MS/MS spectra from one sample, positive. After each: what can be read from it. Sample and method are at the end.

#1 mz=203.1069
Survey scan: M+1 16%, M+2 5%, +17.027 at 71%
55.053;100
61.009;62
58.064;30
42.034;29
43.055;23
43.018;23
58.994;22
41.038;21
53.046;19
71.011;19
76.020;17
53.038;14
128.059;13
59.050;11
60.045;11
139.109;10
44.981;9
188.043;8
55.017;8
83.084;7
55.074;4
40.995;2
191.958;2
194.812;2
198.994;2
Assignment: By mass alone: 83.084 C6H11+, 71.011 C3H3O2+, 59.050 C3H7O+, 58.064 C3H8N+, 55.053 C4H7+, 55.017 C3H3O+, 43.055 C3H7+, 43.018 C2H3O+, 42.034 C2H4N+, 41.038 C3H5+. Observed at 7.8 min. Collision energy 20.

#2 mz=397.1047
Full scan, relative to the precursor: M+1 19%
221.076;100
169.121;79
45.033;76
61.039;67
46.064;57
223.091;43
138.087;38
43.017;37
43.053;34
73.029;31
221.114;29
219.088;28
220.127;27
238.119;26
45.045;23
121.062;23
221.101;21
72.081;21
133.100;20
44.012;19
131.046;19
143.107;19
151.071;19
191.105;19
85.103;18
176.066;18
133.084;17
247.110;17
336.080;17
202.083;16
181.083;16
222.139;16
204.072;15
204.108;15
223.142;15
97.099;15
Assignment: Losses from the precursor: C6H8O6 to 221.076. By mass alone: 143.107 C8H15O2+, 97.099 C7H13+, 73.029 C3H5O2+, 72.081 C4H10N+, 46.064 C2H8N+, 45.033 C2H5O+, 43.053 C3H7+, 43.017 C2H3O+. Formula candidates: C17H21N2O7S+ (score 0.15, explains 95%). Observed at 7.8 min. Collision energy 20.

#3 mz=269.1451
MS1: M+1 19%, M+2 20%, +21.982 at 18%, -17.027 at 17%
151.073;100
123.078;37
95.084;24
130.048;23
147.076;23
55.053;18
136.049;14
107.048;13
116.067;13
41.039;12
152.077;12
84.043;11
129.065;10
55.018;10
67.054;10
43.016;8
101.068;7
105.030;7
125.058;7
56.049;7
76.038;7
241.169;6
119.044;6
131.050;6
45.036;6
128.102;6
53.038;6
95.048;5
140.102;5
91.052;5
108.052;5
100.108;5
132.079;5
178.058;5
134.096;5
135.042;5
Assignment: Ion formula probably C13H21N2O4+. This scan alone may not settle the call. (p = 0.79). Observed at 7.8 min. Collision energy 20.
Peak formulas, by exact mass: 151.073 = C9H11O2+ | 147.076 = C5H11N2O3+ | 135.042 = C8H7O2+ | 134.096 = C9H12N+ | 132.079 = C9H10N+ | 130.048 = C5H8NO3+ | 129.065 = C5H9N2O2+ | 125.058 = C7H9O2+ | 123.078 = C8H11O+ | 119.044 = C3H7N2O3+ | 107.048 = C7H7O+ | 105.030 = C2H5N2O3+ | 95.084 = C7H11+ | 95.048 = C6H7O+ | 91.052 = C7H7+ | 84.043 = C4H6NO+ | 76.038 = C2H6NO2+ | 67.054 = C5H7+ | 56.049 = C3H6N+ | 55.053 = C4H7+ | 55.018 = C3H3O+ | 53.038 = C4H5+ | 43.016 = C2H3O+ | 41.039 = C3H5+

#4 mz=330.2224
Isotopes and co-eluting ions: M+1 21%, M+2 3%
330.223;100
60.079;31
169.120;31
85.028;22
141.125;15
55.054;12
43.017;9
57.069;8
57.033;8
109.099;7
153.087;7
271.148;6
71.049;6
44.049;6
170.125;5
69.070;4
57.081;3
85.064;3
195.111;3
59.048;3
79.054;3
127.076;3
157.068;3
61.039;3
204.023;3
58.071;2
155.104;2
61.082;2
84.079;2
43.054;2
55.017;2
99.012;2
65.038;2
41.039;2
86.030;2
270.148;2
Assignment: A weak lead: CAR 10:1;O, C17H31NO5, [M+H]+. (p = 0.65). Observed at 7.8 min. Collision energy 20.
Peak formulas, by exact mass: 330.223 = C17H32NO5+ precursor | 169.120 = C10H17O2+ | 155.104 = C9H15O2+ | 141.125 = C9H17O+ | 127.076 = C7H11O2+ | 109.099 = C8H13+ | 85.064 = C5H9O+ | 85.028 = C4H5O2+ | 84.079 = C5H10N+ | 79.054 = C6H7+ | 71.049 = C4H7O+ | 69.070 = C5H9+ | 65.038 = C5H5+ | 60.079 = C3H10N+ | 59.048 = C3H7O+ | 57.069 = C4H9+ | 57.033 = C3H5O+ | 55.054 = C4H7+ | 55.017 = C3H3O+ | 44.049 = C2H6N+ | 43.054 = C3H7+ | 43.017 = C2H3O+ | 41.039 = C3H5+

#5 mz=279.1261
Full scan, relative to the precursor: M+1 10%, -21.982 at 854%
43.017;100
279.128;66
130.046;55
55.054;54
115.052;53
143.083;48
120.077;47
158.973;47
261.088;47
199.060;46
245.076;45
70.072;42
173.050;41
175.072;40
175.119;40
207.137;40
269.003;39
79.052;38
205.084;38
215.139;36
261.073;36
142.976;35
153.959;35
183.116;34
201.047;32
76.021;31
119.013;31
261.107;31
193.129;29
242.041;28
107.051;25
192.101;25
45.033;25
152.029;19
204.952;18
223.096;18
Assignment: By mass alone: 55.054 C4H7+, 45.033 C2H5O+, 43.017 C2H3O+. Observed at 7.8 min. Collision energy 20.

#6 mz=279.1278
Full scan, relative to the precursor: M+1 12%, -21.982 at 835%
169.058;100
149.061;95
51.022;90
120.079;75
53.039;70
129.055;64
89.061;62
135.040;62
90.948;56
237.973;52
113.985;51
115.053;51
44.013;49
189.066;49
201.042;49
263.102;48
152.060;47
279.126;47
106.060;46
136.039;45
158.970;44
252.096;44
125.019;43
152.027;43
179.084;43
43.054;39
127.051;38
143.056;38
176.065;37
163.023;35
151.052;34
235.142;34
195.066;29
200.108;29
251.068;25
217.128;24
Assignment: Ion formula probably C12H20N2NaO4+. Another ion of the same compound would help confirm this. (p = 0.79). Observed at 7.8 min. Collision energy 20.
Peak formulas, by exact mass: 263.102 = C11H16N2NaO4+ (CH4 lost) | 235.142 = C11H20N2NaO2+ (CO2 lost) | 217.128 = C11H18N2NaO+ (CH2O3 lost) | 195.066 = C10H11O4+ (C2H9N2Na lost) | 176.065 = C8H11NNaO2+ | 169.058 = C5H10N2NaO3+ | 149.061 = C9H9O2+ | 143.056 = C7H8N2Na+ | 136.039 = C7H6NO2+ | 129.055 = C6H9O3+ | 125.019 = C4H6NaO3+ | 53.039 = C4H5+ | 44.013 = CH2NO+ | 43.054 = C3H7+

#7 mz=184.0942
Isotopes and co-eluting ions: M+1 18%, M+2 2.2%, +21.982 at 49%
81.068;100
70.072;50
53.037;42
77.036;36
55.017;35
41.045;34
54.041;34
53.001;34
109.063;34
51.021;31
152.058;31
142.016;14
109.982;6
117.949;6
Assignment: Ion formula probably C9H14NO3+. This scan alone may not settle the call. (p = 0.76). Observed at 7.8 min. Collision energy 20.
Peak formulas, by exact mass: 109.063 = C7H9O+ (C2H5NO2 lost) | 81.068 = C6H9+ | 77.036 = C6H5+ | 55.017 = C3H3O+ | 53.037 = C4H5+ | 53.001 = C3HO+ | 51.021 = C4H3+

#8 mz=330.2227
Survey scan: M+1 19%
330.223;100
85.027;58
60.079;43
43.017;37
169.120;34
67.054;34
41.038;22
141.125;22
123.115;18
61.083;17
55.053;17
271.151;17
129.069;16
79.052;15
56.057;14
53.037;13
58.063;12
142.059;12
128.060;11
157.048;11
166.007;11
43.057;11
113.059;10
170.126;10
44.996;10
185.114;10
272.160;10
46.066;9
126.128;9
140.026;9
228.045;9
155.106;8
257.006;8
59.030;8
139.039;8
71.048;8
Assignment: A weak lead: CAR 10:1;O, C17H31NO5, [M+H]+. This scan alone may not settle the call. (p = 0.63). Observed at 7.8 min. Collision energy 20.
Peak formulas, by exact mass: 330.223 = C17H32NO5+ precursor | 271.151 = C14H23O5+ (C3H9N lost) | 185.114 = C10H17O3+ | 169.120 = C10H17O2+ | 157.048 = C7H9O4+ | 155.106 = C9H15O2+ | 139.039 = C7H7O3+ | 129.069 = C10H9+ | 126.128 = C8H16N+ | 123.115 = C9H15+ | 113.059 = C6H9O2+ | 85.027 = C4H5O2+ | 79.052 = C6H7+ | 71.048 = C4H7O+ | 67.054 = C5H7+ | 60.079 = C3H10N+ | 58.063 = C3H8N+ | 55.053 = C4H7+ | 53.037 = C4H5+ | 46.066 = C2H8N+ | 44.996 = CHO2+ | 43.017 = C2H3O+ | 41.038 = C3H5+

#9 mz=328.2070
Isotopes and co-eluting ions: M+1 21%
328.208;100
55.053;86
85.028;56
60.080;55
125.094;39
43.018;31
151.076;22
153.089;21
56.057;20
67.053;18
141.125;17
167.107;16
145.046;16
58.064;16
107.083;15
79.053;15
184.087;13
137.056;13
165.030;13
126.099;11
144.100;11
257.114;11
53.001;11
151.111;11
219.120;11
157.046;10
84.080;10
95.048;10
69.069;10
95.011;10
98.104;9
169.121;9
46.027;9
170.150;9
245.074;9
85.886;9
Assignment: The ion is C17H30NO5+. This scan alone may not settle the call. (p = 0.97). Observed at 7.8 min. Collision energy 20.
Peak formulas, by exact mass: 328.208 = C17H30NO5+ precursor | 219.120 = C10H19O5+ | 169.121 = C10H17O2+ | 167.107 = C10H15O2+ | 153.089 = C9H13O2+ | 151.111 = C10H15O+ | 151.076 = C9H11O2+ | 144.100 = C7H14NO2+ | 141.125 = C9H17O+ | 125.094 = C8H13O+ | 95.048 = C6H7O+ | 95.011 = C5H3O2+ | 85.028 = C4H5O2+ | 84.080 = C5H10N+ | 79.053 = C6H7+ | 69.069 = C5H9+ | 67.053 = C5H7+ | 60.080 = C3H10N+ | 58.064 = C3H8N+ | 55.053 = C4H7+ | 53.001 = C3HO+ | 46.027 = CH4NO+ | 43.018 = C2H3O+

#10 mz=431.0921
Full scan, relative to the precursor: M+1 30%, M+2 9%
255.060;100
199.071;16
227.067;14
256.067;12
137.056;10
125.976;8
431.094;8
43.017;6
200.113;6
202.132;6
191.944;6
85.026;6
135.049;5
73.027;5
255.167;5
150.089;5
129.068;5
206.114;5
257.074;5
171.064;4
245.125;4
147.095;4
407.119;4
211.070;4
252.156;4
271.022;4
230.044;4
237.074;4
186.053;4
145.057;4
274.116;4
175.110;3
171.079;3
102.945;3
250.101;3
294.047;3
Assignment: Losses from the precursor: C6H8O6 to 255.060. By mass alone: 73.027 C3H5O2+, 43.017 C2H3O+. Observed at 7.8 min. Collision energy 20.

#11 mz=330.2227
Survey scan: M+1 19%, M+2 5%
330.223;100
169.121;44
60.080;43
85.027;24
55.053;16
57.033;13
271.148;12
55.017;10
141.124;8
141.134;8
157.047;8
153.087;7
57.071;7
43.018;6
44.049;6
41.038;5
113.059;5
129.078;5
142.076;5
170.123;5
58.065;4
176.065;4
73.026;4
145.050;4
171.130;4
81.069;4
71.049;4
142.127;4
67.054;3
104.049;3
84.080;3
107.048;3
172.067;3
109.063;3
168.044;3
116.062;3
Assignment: A weak lead: CAR 10:1;O, C17H31NO5, [M+H]+. (p = 0.65). Observed at 7.8 min. Collision energy 20.
Peak formulas, by exact mass: 330.223 = C17H32NO5+ precursor | 169.121 = C10H17O2+ | 157.047 = C7H9O4+ | 145.050 = C6H9O4+ | 113.059 = C6H9O2+ | 109.063 = C7H9O+ | 107.048 = C7H7O+ | 104.049 = C7H6N+ | 85.027 = C4H5O2+ | 84.080 = C5H10N+ | 81.069 = C6H9+ | 71.049 = C4H7O+ | 67.054 = C5H7+ | 60.080 = C3H10N+ | 58.065 = C3H8N+ | 57.071 = C4H9+ | 57.033 = C3H5O+ | 55.053 = C4H7+ | 55.017 = C3H3O+ | 44.049 = C2H6N+ | 43.018 = C2H3O+ | 41.038 = C3H5+

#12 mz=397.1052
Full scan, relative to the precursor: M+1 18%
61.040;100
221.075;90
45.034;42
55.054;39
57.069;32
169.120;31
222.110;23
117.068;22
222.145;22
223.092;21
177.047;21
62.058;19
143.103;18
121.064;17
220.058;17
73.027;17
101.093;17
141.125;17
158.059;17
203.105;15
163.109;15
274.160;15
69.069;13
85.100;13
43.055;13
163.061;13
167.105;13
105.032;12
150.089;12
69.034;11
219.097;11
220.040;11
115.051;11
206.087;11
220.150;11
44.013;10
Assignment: Losses from the precursor: C6H8O6 to 221.075. By mass alone: 85.100 C6H13+, 73.027 C3H5O2+, 69.069 C5H9+, 62.058 C2H8NO+, 57.069 C4H9+, 55.054 C4H7+, 45.034 C2H5O+, 43.055 C3H7+. Observed at 7.8 min. Collision energy 20.

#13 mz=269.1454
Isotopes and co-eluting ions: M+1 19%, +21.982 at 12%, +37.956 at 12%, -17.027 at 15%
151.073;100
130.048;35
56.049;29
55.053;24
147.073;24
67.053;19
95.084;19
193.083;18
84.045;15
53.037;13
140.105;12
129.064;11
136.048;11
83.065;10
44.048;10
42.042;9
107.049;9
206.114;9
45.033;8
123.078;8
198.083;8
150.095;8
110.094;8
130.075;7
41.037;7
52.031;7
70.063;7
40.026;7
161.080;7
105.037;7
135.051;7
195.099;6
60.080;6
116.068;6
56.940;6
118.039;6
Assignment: Ion formula probably C13H21N2O4+. This scan alone may not settle the call. (p = 0.77). Observed at 7.7 min. Collision energy 20.
Peak formulas, by exact mass: 195.099 = C11H15O3+ (C2H6N2O lost) | 193.083 = C11H13O3+ (C2H8N2O lost) | 161.080 = C7H13O4+ | 151.073 = C9H11O2+ | 140.105 = C8H14NO+ | 130.048 = C5H8NO3+ | 129.064 = C5H9N2O2+ | 123.078 = C8H11O+ | 116.068 = C5H10NO2+ | 110.094 = C7H12N+ | 107.049 = C7H7O+ | 95.084 = C7H11+ | 84.045 = C4H6NO+ | 70.063 = C4H8N+ | 67.053 = C5H7+ | 60.080 = C3H10N+ | 56.049 = C3H6N+ | 55.053 = C4H7+ | 53.037 = C4H5+ | 45.033 = C2H5O+ | 44.048 = C2H6N+ | 41.037 = C3H5+

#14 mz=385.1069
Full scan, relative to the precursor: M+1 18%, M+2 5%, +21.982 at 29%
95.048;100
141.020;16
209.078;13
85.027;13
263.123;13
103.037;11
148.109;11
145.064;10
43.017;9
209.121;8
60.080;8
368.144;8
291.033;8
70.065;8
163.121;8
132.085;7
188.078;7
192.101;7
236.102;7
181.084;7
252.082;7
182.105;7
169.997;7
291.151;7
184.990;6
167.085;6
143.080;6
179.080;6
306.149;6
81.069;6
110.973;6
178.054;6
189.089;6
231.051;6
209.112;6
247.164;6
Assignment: Losses from the precursor: C6H8O6 to 209.078. By mass alone: 103.037 C4H7O3+, 70.065 C4H8N+, 60.080 C3H10N+, 43.017 C2H3O+. Observed at 7.8 min. Collision energy 20.

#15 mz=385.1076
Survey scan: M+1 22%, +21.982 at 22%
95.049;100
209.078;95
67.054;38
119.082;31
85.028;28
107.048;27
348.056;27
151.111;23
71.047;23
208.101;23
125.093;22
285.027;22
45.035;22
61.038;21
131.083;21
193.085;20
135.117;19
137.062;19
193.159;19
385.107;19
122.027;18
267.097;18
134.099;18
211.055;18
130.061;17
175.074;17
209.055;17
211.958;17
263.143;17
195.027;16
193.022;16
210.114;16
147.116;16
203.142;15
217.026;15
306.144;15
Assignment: Losses from the precursor: C6H8O6 to 209.078. By mass alone: 135.117 C10H15+, 45.035 C2H5O+. Observed at 7.8 min. Collision energy 20.

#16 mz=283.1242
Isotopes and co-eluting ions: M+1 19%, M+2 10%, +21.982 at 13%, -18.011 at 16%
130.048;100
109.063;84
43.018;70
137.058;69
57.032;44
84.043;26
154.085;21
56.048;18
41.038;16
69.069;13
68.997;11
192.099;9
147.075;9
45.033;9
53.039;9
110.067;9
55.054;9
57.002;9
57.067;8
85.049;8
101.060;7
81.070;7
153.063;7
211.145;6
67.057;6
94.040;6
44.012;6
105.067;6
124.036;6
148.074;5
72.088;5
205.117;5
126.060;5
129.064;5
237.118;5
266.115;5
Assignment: Losses from the precursor: C5H7NO3 to 154.085. By mass alone: 81.070 C6H9+, 69.069 C5H9+, 57.032 C3H5O+, 56.048 C3H6N+, 55.054 C4H7+, 53.039 C4H5+, 45.033 C2H5O+, 43.018 C2H3O+, 41.038 C3H5+. Formula candidates: C13H19N2O5+ (score 0.26, explains 88%). Observed at 7.8 min. Collision energy 20.

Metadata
Organism or sample type: Homo sapiens
MS platform: Bruker TIMS tof MS
Sample metadata: extract: untreated raw urine; material: urine; chromatography: Reversed phase; Bruker Intensity Solo 1.8 C18-2 (2.1 × 100 mm 1.8 μm 90 Å); factor: Metabolite peak Area; sample source: Urine
Title: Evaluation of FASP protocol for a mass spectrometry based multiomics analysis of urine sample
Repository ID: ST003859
